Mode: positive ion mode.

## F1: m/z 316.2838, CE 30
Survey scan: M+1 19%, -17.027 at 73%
# S [above 30% of base peak]
57.071 [C4H9+]	71.086 [C5H11+]	81.071 [C6H9+]	83.086 [C6H11+]	95.086 [C7H11+]	97.102 [C7H13+]	109.101 [C8H13+]	111.117 [C8H15+]	123.118 [C9H15+]	235.241	245.225	263.239 [C18H31O+]
# M [10-30%]
69.071 [C5H9+]	137.132 [C10H17+]
ID: C18H38NO3+; most likely C18H34O3 as [M+NH4]+. No structure assigned. RT = 1037 s.
Chance of each structure for C18H34O3 [M+NH4]+: FA 18:1+1O, CCCCCCCCC1OC1CCCCCCCC(=O)O (30%); 10-Oxooctadecanoic acid, CCCCCCCCC(=O)CCCCCCCCC(=O)O (9%); other (61%)

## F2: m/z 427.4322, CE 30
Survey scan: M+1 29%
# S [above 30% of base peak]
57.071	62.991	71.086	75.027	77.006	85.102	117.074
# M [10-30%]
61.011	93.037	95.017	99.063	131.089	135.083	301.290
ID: Small ions: 85.102 C6H13+, 71.086 C5H11+. RT = 1037 s

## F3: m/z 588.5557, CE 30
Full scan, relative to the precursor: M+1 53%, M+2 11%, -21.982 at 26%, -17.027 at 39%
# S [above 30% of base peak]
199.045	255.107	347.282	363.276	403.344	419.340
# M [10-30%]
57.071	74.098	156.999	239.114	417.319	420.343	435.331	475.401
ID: Not annotated. RT = 1041 s

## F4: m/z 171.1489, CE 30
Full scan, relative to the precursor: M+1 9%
# S [above 30% of base peak]
89.072 [C3H9N2O+]	171.149 [precursor]
# M [10-30%]
72.045 [C3H6NO+]
# W [below 10%]
83.086 [C6H11+]	92.050 [C6H6N+]	93.058	110.957	111.969
ID: [M+H]+ of C9H18N2O; best candidate, uncertain: 3-Cyclohexyl-1,1-dimethylurea, CN(C)C(=O)NC1CCCCC1. RT = 1039 s.
Chance of each structure for C9H18N2O [M+H]+: 3-Cyclohexyl-1,1-dimethylurea, CN(C)C(=O)NC1CCCCC1 (65%); other (35%)

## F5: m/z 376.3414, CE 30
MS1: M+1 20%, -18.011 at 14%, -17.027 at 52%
# S [above 30% of base peak]
57.071 [C4H9+]	71.086 [C5H11+]	81.071 [C6H9+]	83.086 [C6H11+]	85.102 [C6H13+]	95.086 [C7H11+]	97.102 [C7H13+]	109.032	123.118 [C9H15+]	341.308
# M [10-30%]
69.071 [C5H9+]	111.118 [C8H15+]	125.026	267.267
ID: Composition C21H46NO4+; not identified further. Class: Glycerolipids. RT = 1040 s

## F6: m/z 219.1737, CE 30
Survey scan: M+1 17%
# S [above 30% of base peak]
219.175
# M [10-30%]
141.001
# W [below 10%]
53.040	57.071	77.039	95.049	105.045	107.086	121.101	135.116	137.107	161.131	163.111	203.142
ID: Ion formula probably C15H23O+. RT = 1039 s

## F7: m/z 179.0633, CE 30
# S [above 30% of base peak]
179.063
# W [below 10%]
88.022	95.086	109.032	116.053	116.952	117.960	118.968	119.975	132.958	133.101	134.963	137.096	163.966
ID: No annotation. RT = 1038 s

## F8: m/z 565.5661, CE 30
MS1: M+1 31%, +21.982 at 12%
# S [above 30% of base peak]
282.280 [C18H36NO+]	310.311 [C20H40NO+]
# M [10-30%]
281.298	299.306 [C18H39N2O+]	309.324	327.339 [C20H43N2O+]
# W [below 10%]
57.071	71.086	120.996	283.282	311.315
ID: [M+H]+ of C36H72N2O2; probably N-[2-(hexadecanoylamino)ethyl]octadecanamide, CCCCCCCCCCCCCCCCCC(=O)NCCNC(=O)CCCCCCCCCCCCCCC or a near isomer. RT = 1037 s.
Chance of each structure for C36H72N2O2 [M+H]+: N-[2-(hexadecanoylamino)ethyl]octadecanamide, CCCCCCCCCCCCCCCCCC(=O)NCCNC(=O)CCCCCCCCCCCCCCC (73%); other (27%)

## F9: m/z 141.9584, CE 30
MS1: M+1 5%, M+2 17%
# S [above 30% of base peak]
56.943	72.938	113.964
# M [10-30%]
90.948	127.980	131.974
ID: Likely inorganic or metal-containing ion. RT = 1041 s

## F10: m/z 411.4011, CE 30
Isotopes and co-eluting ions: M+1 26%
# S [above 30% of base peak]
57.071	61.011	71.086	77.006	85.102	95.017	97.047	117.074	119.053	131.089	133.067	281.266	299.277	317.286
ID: Small ions: 85.102 C6H13+, 71.086 C5H11+. RT = 1041 s

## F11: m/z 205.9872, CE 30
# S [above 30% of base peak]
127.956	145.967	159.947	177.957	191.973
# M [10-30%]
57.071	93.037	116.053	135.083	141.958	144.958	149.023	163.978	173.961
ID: Likely inorganic or metal-containing ion. RT = 1039 s

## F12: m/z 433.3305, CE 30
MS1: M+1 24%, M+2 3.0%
# S [above 30% of base peak]
57.071 [C4H9+]	71.086 [C5H11+]	85.102 [C6H13+]	149.023 [C8H5O3+]
# M [10-30%]
237.079
# W [below 10%]
83.086	89.060	99.117	109.102	150.027	167.035
ID: C27H45O4+; most likely C27H44O4 as [M+H]+. No structure assigned. RT = 1038 s.
Chance of each structure for C27H44O4 [M+H]+: CC(C)CCCCCCCOC(=O)c1ccccc1C(=O)OCCCCCCC(C)C (14%); 2-O-decyl 1-O-nonyl benzene-1,2-dicarboxylate, CCCCCCCCCCOC(=O)c1ccccc1C(=O)OCCCCCCCCC (9%); other (77%)

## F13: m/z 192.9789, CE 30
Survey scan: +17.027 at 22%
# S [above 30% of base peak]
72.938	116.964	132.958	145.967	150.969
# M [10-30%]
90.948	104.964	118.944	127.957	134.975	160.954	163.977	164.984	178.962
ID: Likely inorganic or metal-containing ion. RT = 1038 s

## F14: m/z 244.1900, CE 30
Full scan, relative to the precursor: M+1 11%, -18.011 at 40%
# S [above 30% of base peak]
226.180
# M [10-30%]
74.097 [C4H12N+]	81.071 [C6H9+]	83.086 [C6H11+]	95.086 [C7H11+]	97.102 [C7H13+]	109.101 [C8H13+]	163.148 [C12H19+]	180.175 [C12H22N+]	181.158	198.185
# W [below 10%]
107.086 [C8H11+]	121.101 [C9H13+]	208.171 [C13H22NO+]
ID: C13H26NO3+; most likely C13H25NO3 as [M+H]+. No structure assigned. Class: Fatty Acyls. RT = 1039 s.
Chance of each structure for C13H25NO3 [M+H]+: 13-amino-13-oxotridecanoic acid, NC(=O)CCCCCCCCCCCC(=O)O (in silico) (21%); other (79%)

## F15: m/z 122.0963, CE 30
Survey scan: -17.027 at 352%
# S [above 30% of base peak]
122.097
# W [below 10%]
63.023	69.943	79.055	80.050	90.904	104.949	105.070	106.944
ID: Composition C8H12N+; not identified further. This scan alone may not settle the call. RT = 1040 s

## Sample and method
Species: Homo sapiens
Mass spectrometer: Agilent 6545 QTOF
Genotype: KDM2B knockdown (shKDM2B)
Strain: MDA-MB-231
Material: breast cancer cells
Extract: 80% methanol
This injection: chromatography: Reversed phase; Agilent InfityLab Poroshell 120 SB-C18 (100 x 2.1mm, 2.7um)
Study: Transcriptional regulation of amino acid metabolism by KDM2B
